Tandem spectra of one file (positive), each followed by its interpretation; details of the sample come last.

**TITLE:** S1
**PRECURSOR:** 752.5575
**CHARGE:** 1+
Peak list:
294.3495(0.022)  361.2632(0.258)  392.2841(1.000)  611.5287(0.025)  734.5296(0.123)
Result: Best ion formula, uncertain: C43H79NO7P+. Class: Glycerophospholipids. (p = 0.88). Observed at 1314 s.

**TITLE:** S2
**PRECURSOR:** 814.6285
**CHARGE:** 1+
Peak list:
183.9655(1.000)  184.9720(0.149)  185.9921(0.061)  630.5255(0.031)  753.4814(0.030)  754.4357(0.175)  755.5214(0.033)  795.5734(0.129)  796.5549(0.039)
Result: Best ion formula, uncertain: C46H89NO8P+. This scan alone may not settle the call. Observed at 1327 s.

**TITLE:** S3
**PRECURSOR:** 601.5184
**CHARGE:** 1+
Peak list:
93.0696(0.031) [C7H9+]  95.0854(0.182) [C7H11+]  97.1010(0.059) [C7H13+]  107.0854(0.042) [C8H11+]  109.1011(0.129) [C8H13+]  121.1012(0.096) [C9H13+]  123.1168(0.082) [C9H15+]  135.1170(0.095) [C10H15+]  137.1325(0.044) [C10H17+]  149.1326(0.061) [C11H17+]
163.1481(0.042) [C12H19+]  245.2265(0.035) [C18H29+]  247.2424(0.035) [C18H31+]  263.2372(0.124) [C18H31O+]  265.2527(0.067) [C18H33O+]  527.4832(0.094) [C36H63O2+ (C3H6O2 lost)]  545.4938(0.141) [C36H65O3+ (C3H4O lost)]  601.5196(1.000) [precursor]
Result: Best ion formula, uncertain: C39H69O4+. (p = 0.85). Observed at 1345 s.

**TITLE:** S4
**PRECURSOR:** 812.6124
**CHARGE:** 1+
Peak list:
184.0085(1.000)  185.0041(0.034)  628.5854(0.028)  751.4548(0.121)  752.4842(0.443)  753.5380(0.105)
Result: Best ion formula, uncertain: C44H88NNaO8P+. Observed at 1255 s.

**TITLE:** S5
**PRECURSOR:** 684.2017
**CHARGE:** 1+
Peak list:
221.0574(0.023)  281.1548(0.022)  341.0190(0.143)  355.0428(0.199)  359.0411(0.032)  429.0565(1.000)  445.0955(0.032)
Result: Reads as siloxane background ion. This scan alone may not settle the call. (p = 0.93). Observed at 1295 s.

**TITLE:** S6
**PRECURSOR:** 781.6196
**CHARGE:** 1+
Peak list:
146.9818(0.118) [C2H5NaO4P+]  558.5609(0.023)  576.5716(0.028)  598.5530(1.000) [C38H73NNaO2+]  722.5464(0.505) [C40H78NNaO6P+ (C3H9N lost)]  781.6206(0.045) [precursor]
Result: Likely formula C43H87N2O6P ([M+Na]+, ion C43H87N2NaO6P+). Class: Sphingolipids. (p = 0.94). Observed at 1325 s.

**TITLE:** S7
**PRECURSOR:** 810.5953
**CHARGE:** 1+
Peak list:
146.9818(1.000) [C2H5NaO4P+]  184.0734(0.512)  265.2527(0.024)  467.2535(0.055) [C23H41NaO6P+]  605.5511(0.516) [C39H73O4+]  606.5544(0.049)  626.5743(0.033)  627.5319(0.817) [C39H72NaO4+]  628.5370(0.079)  751.5240(0.304) [C41H77NaO8P+ (C3H9N lost)]
752.5310(0.030)  810.5984(0.128) [precursor]
Result: Composition C44H86NNaO8P+; not identified further. This scan alone may not settle the call. (p = 0.92). Observed at 1318 s.

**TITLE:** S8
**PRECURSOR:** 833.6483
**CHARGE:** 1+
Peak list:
146.9818(0.102) [C2H5NaO4P+]  610.5925(0.031)  628.6042(0.020)  650.5845(1.000)  774.5778(0.276) [C44H82NNaO6P+ (C3H9N lost)]  833.6528(0.026) [precursor]
Result: Probably SM 42:3;O2, C47H91N2O6P, as [M+Na]+. (p = 0.86). Observed at 1341 s.

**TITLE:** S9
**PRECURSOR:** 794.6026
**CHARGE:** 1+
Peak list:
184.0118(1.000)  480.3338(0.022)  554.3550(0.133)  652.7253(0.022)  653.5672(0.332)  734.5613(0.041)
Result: Best ion formula, uncertain: C46H85NO7P+. This scan alone may not settle the call. Observed at 1259 s.

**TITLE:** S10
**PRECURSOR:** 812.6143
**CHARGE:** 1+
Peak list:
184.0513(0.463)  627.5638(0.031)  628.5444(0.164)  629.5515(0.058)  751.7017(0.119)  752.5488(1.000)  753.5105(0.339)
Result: Best ion formula, uncertain: C46H87NO8P+. This scan alone may not settle the call. Some main peaks are unassigned, so the spectrum may be mixed. Observed at 1316 s.

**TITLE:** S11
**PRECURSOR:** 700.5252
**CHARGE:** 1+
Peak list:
266.2376(0.021)  337.2125(0.264)  364.2156(1.000) [C21H33O3P+•]  682.4416(0.110)
Result: Probably PE 34:1, C39H76NO8P, as [M+H-H2O]+. This scan alone may not settle the call. (p = 0.73). Observed at 1226 s.

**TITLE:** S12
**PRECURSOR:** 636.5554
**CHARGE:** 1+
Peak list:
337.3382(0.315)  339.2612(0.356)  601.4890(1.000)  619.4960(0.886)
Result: Best ion formula, uncertain: C39H74NO5+. Some main peaks are unassigned, so the spectrum may be mixed. Observed at 1345 s.

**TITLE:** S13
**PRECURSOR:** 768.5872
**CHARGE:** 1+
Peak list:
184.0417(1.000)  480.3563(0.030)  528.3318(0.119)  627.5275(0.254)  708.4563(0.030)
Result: Best ion formula, uncertain: C44H83NO7P+. This scan alone may not settle the call. Some main peaks are unassigned, so the spectrum may be mixed. Observed at 1226 s.

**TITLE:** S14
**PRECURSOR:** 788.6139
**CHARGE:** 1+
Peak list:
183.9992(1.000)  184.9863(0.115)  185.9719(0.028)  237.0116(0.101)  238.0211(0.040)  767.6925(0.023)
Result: Best ion formula, uncertain: C44H87NO8P+. This scan alone may not settle the call. Observed at 1339 s.

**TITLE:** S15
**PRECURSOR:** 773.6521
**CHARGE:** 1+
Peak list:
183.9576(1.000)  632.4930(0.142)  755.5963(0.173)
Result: Best ion formula, uncertain: C44H90N2O6P+. This scan alone may not settle the call. Some main peaks are unassigned, so the spectrum may be mixed. Observed at 1349 s.

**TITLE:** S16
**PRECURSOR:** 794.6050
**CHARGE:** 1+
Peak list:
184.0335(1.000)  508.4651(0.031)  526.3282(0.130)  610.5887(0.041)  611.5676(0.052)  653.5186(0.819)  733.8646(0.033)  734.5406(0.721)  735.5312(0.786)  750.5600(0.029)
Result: Best ion formula, uncertain: C46H85NO7P+. Observed at 1295 s.

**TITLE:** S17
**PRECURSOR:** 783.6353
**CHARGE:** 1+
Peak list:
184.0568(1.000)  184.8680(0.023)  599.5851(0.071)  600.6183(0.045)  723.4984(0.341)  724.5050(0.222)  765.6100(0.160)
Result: Best ion formula, uncertain: C45H88N2O6P+. This scan alone may not settle the call. Some main peaks are unassigned, so the spectrum may be mixed. Observed at 1245 s.

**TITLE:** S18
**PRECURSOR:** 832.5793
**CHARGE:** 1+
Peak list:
146.9818(0.443) [C2H5NaO4P+]  341.3048(0.081) [C21H41O3+]  489.2378(0.057) [C25H39NaO6P+]  627.5347(0.158) [C41H71O4+]  649.5171(1.000)  773.5094(0.150) [C43H75NaO8P+ (C3H9N lost)]  832.5830(0.033) [precursor]
Result: A weak lead: PC 38:4, C46H84NO8P, [M+Na]+. (p = 0.50). Observed at 1238 s.

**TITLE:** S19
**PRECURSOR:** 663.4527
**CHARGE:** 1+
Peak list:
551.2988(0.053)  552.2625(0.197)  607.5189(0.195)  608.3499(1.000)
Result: Composition C42H64O4P+; not identified further. This scan alone may not settle the call. Some main peaks are unassigned, so the spectrum may be mixed. Observed at 1269 s.

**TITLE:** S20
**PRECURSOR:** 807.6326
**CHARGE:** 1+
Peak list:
146.9819(0.104) [C2H5NaO4P+]  584.5768(0.023)  602.5884(0.024)  624.5696(1.000)  748.5627(0.407) [C42H80NNaO6P+ (C3H9N lost)]  807.6361(0.041) [precursor]
Result: A weak lead: SM 40:2;O2, C45H89N2O6P, [M+Na]+. (p = 0.51). Observed at 1335 s.

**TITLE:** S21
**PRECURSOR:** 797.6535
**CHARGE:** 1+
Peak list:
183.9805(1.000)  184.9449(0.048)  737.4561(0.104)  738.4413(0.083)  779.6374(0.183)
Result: Best ion formula, uncertain: C46H90N2O6P+. This scan alone may not settle the call. Observed at 1291 s.

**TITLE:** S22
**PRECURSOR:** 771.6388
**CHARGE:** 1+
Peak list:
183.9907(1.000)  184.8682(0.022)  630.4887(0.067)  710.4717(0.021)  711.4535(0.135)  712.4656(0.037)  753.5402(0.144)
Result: Best ion formula, uncertain: C44H88N2O6P+. This scan alone may not settle the call. Observed at 1293 s.

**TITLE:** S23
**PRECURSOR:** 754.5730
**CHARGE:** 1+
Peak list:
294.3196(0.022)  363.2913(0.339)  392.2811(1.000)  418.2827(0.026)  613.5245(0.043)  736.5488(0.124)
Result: Best ion formula, uncertain: C43H81NO7P+. Observed at 1341 s.

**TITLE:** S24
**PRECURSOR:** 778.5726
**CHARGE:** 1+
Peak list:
294.2203(0.031)  361.1892(0.043)  387.2000(0.406)  392.1978(1.000) [C21H31NO4P+]  418.2129(0.203) [C23H33NO4P+]  637.4482(0.051)  760.4590(0.138)
Result: Composition C45H81NO7P+; not identified further. This scan alone may not settle the call. (p = 0.96). Observed at 1318 s.

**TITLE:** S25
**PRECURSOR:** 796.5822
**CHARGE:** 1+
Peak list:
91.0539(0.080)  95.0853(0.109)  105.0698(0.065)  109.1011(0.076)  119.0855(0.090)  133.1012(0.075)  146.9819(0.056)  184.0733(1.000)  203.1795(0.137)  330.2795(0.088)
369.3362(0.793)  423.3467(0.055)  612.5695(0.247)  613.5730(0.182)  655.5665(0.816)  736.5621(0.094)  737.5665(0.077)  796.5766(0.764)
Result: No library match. Formula: undetermined. Mass differences fit C2H8NO4P to 655.5665. By mass alone: 133.1012 C10H13+, 119.0855 C9H11+, 109.1011 C8H13+, 105.0698 C8H9+, 95.0853 C7H11+, 91.0539 C7H7+. Observed at 1346 s.

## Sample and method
Species: Homo sapiens
MS platform: LTQ Velos ETD
Material: blood plasma
Clinical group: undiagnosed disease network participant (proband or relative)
Method: LC-MS/MS lipidomics positive mode
Dataset: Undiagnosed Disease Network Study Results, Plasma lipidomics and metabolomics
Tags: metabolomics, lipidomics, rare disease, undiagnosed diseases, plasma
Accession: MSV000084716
